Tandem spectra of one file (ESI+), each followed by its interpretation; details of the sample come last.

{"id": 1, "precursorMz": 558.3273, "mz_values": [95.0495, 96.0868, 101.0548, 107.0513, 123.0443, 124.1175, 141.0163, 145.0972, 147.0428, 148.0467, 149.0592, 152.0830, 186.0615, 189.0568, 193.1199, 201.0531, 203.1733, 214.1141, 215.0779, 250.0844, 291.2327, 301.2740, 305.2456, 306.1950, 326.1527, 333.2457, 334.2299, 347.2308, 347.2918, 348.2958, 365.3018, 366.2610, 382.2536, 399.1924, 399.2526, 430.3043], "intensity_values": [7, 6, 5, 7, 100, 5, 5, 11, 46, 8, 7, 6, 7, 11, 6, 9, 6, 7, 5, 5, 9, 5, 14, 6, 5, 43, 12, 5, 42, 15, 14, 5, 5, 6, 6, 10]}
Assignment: By mass alone: 123.0443 C7H7O2+, 95.0495 C6H7O+. Retention time: 6.5 min.

{"id": 2, "precursorMz": 671.4855, "mz_values": [317.2074, 319.2261, 320.2274, 321.2295, 375.2079, 375.2514, 376.2522, 381.3181, 382.3138], "intensity_values": [3, 100, 13, 4, 6, 24, 10, 4, 3], "annotation": ["", "C20H31O3+", "", "", "", "", "", "", ""]}
Assignment: Ion formula probably C39H68NaO7+. Retention time: 7.3 min.

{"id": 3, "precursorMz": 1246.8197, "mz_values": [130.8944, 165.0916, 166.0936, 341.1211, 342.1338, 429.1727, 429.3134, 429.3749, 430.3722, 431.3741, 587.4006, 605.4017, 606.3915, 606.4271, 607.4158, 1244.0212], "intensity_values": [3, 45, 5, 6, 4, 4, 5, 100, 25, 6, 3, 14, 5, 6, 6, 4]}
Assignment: Ion formula probably C70H117O18+. The selected precursor is its M+1 isotope peak. Retention time: 7.5 min.

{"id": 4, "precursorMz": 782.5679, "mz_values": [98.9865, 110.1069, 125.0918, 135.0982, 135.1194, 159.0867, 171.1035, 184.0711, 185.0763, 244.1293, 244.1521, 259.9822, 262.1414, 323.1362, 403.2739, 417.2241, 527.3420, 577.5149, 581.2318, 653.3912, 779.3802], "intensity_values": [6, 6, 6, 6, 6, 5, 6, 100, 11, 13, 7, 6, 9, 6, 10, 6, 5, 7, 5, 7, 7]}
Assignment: Ion formula C44H81NO8P+; adduct and structure open. Retention time: 8.0 min.

{"id": 5, "precursorMz": 591.4233, "mz_values": [131.0841, 135.1197, 137.1377, 141.0716, 145.1043, 147.1127, 161.1321, 191.1036, 219.0620, 221.1536, 281.2253, 292.0710, 319.2708, 411.3618, 412.3630, 430.3793, 571.3713], "intensity_values": [6, 13, 8, 6, 6, 6, 6, 13, 6, 6, 5, 6, 6, 100, 19, 5, 6], "annotation": ["", "", "", "", "", "", "C12H17+", "", "", "C14H21O2+", "C21H29+", "", "", "C29H47O+", "", "", ""]}
Assignment: Ion formula probably C35H59O7+. (p = 0.77). Retention time: 8.1 min.

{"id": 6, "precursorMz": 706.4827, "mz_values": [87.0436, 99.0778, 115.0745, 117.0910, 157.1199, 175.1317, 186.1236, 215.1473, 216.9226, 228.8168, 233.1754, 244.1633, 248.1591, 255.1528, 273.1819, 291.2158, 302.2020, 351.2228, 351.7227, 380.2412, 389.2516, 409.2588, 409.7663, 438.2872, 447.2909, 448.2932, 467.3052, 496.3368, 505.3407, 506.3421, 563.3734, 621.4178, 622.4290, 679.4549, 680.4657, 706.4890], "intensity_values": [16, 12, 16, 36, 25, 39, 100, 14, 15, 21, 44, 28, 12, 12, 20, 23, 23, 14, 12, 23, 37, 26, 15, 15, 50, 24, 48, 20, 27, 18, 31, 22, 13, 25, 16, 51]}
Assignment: By mass alone: 117.0910 C6H13O2+, 87.0436 C4H7O2+. Retention time: 12.9 min.

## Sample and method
Organism or sample type: Mus musculus
Mass spectrometer: maXis
Method: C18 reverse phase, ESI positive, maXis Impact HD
Material: feces
Treatment: gavage of phenylalanocholic, leucocholic and tyrosocholic acid mix
Health: healthy
Extract: methanol-water (7:3)
Background: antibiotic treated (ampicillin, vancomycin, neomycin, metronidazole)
Dataset: Antibiotic Mice All Tissue
Accession: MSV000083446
